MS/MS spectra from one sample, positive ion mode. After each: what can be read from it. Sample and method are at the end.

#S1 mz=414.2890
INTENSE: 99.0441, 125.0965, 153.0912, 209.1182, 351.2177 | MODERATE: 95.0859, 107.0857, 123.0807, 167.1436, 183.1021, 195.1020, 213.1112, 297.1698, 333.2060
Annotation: By mass alone: 167.1436 C11H19O+, 125.0965 C8H13O+, 123.0807 C8H11O+, 107.0857 C8H11+, 95.0859 C7H11+. Retention 220 s.

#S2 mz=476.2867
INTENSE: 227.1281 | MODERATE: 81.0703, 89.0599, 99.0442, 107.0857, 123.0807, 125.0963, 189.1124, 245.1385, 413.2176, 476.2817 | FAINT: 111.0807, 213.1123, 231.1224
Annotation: C23H42NO9+; most likely C23H38O9 as [M+NH4]+. No structure assigned. This scan alone may not settle the call. Retention 223 s.
Peak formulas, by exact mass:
81.0703 = C6H9+
89.0599 = C4H9O2+
99.0442 = C5H7O2+
107.0857 = C8H11+
111.0807 = C7H11O+
123.0807 = C8H11O+
125.0963 = C8H13O+
189.1124 = C9H17O4+
213.1123 = C11H17O4+
227.1281 = C12H19O4+
231.1224 = C11H19O5+
245.1385 = C12H21O5+
413.2176 = C21H33O8+
476.2817 = precursor

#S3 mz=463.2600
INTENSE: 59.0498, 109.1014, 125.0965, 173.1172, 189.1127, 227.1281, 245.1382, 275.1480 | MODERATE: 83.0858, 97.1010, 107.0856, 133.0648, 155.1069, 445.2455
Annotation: By mass alone: 155.1069 C9H15O2+, 125.0965 C8H13O+, 109.1014 C8H13+, 107.0856 C8H11+, 97.1010 C7H13+, 83.0858 C6H11+, 59.0498 C3H7O+. Retention 222 s.

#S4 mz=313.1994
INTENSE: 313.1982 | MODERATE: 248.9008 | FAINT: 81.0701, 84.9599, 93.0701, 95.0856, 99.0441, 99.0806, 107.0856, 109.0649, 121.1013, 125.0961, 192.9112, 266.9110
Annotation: By mass alone: 121.1013 C9H13+, 107.0856 C8H11+, 99.0806 C6H11O+, 95.0856 C7H11+, 93.0701 C7H9+, 81.0701 C6H9+. Retention 222 s.

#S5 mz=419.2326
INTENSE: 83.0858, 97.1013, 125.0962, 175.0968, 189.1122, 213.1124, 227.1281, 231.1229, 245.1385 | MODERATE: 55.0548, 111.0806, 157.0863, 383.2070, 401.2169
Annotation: Formula candidates: C18H35N4O5S+ (score 0.18, explains 91%). By mass alone: 157.0863 C8H13O3+, 125.0962 C8H13O+, 111.0806 C7H11O+, 97.1013 C7H13+, 83.0858 C6H11+, 55.0548 C4H7+. Retention 222 s.

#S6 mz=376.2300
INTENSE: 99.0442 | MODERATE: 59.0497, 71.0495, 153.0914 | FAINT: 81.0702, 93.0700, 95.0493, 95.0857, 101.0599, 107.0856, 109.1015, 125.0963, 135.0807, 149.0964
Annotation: Formula candidates: C22H34NO2S+ (score 0.51, explains 97%); C16H35NNaO7+ (score 0.49, explains 97%). If right, neutral C22H33NO2S, [M+H]+. If C22H34NO2S+: assigned ions: 153.0914 C9H13O2+, 149.0964 C10H13O+, 135.0807 C9H11O+, 125.0963 C8H13O+, 109.1015 C8H13+, 107.0856 C8H11+, 101.0599 C5H9O2+, 99.0442 C5H7O2+, 95.0857 C7H11+, 95.0493 C6H7O+, 81.0702 C6H9+, 71.0495 C4H7O+, 59.0497 C3H7O+. Retention 221 s.

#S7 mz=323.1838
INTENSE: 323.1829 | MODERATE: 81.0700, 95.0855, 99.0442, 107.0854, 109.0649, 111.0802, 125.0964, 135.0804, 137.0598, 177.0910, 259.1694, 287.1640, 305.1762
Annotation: Formula candidates: C18H27O5+ (score 0.90, explains 100%). If C18H27O5+: peaks explained: 305.1762 C18H25O4+, 287.1640 C18H23O3+, 259.1694 C17H23O2+, 177.0910 C11H13O2+, 137.0598 C8H9O2+, 135.0804 C9H11O+, 125.0964 C8H13O+, 111.0802 C7H11O+, 109.0649 C7H9O+, 107.0854 C8H11+, 99.0442 C5H7O2+, 95.0855 C7H11+, 81.0700 C6H9+. Losses from the precursor: 2 H2O to 287.1640. Retention 220 s.

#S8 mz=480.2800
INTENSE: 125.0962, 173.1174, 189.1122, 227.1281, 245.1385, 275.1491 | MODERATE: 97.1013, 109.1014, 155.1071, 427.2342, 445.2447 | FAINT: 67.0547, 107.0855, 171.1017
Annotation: Tentative composition C22H42NO10+. Retention 221 s.
Peak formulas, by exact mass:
67.0547 = C5H7+
97.1013 = C7H13+
107.0855 = C8H11+
109.1014 = C8H13+
125.0962 = C8H13O+
155.1071 = C9H15O2+
171.1017 = C9H15O3+
173.1174 = C9H17O3+
189.1122 = C9H17O4+
227.1281 = C12H19O4+
245.1385 = C12H21O5+
275.1491 = C13H23O6+
427.2342 = C22H35O8+
445.2447 = C22H37O9+

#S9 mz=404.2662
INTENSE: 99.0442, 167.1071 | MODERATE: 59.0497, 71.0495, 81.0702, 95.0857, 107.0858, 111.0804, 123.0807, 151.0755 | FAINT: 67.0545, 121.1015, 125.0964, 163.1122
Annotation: Tentative composition C20H38NO7+. Another ion of the same compound would help confirm this. Retention 220 s.
Peak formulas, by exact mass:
59.0497 = C3H7O+
67.0545 = C5H7+
71.0495 = C4H7O+
81.0702 = C6H9+
95.0857 = C7H11+
99.0442 = C5H7O2+
107.0858 = C8H11+
111.0804 = C7H11O+
121.1015 = C9H13+
123.0807 = C8H11O+
125.0964 = C8H13O+
151.0755 = C9H11O2+
163.1122 = C11H15O+
167.1071 = C10H15O2+

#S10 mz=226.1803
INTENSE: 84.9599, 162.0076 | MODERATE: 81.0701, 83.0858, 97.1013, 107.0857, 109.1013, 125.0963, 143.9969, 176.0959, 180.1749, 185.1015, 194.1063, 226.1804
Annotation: Tentative composition C13H24NO2+. Retention 224 s.
Peak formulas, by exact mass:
81.0701 = C6H9+
83.0858 = C6H11+
97.1013 = C7H13+
107.0857 = C8H11+
109.1013 = C8H13+
125.0963 = C8H13O+
180.1749 = C12H22N+
226.1804 = precursor

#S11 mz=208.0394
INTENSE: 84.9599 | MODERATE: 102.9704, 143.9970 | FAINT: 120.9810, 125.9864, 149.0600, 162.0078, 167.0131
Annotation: Probably not a sample metabolite as such: calcium adduct ion, CaC7H10N3O2+. Retention 224 s.

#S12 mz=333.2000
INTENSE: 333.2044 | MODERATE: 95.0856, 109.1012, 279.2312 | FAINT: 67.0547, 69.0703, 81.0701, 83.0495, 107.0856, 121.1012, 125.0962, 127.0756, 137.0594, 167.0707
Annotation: By mass alone: 127.0756 C7H11O2+, 121.1012 C9H13+, 109.1012 C8H13+, 107.0856 C8H11+, 95.0856 C7H11+, 83.0495 C5H7O+, 81.0701 C6H9+, 69.0703 C5H9+, 67.0547 C5H7+. Retention 223 s.

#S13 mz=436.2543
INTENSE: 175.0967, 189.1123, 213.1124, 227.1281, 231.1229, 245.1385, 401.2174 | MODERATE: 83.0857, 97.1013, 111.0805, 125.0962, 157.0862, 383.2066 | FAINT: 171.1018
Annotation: Tentative composition C20H38NO9+. Retention 224 s.
Peak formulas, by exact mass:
83.0857 = C6H11+
97.1013 = C7H13+
111.0805 = C7H11O+
125.0962 = C8H13O+
157.0862 = C8H13O3+
171.1018 = C9H15O3+
175.0967 = C8H15O4+
189.1123 = C9H17O4+
213.1124 = C11H17O4+
227.1281 = C12H19O4+
231.1229 = C11H19O5+
245.1385 = C12H21O5+
383.2066 = C20H31O7+
401.2174 = C20H33O8+

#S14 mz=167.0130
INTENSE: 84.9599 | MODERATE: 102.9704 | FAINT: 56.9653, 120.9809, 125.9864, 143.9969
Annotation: Likely inorganic or metal-containing ion. Retention 223 s.

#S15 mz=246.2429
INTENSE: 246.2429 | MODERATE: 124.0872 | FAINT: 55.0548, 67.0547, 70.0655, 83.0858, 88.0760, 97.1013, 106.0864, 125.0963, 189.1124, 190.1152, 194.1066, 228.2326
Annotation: Tentative composition C14H32NO2+. Retention 224 s.
Peak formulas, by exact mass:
55.0548 = C4H7+
67.0547 = C5H7+
70.0655 = C4H8N+
83.0858 = C6H11+
88.0760 = C4H10NO+
97.1013 = C7H13+
106.0864 = C4H12NO2+
125.0963 = C8H13O+
228.2326 = C14H30NO+
246.2429 = precursor
Structure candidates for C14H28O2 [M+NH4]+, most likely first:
Myristic acid, CCCCCCCCCCCCCC(=O)O 0.30
none of these 0.70

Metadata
Sample origin: Homo sapiens
Acquired on: Q Exactive
Sample: clinical group: healthy; material: arm skin; method: C18 positive ESI, Q Exactive; extract: ethanol-water (9:1)
Dataset: Amerindians UrbanizationGradient
Keywords: feces, urine, skin, urban
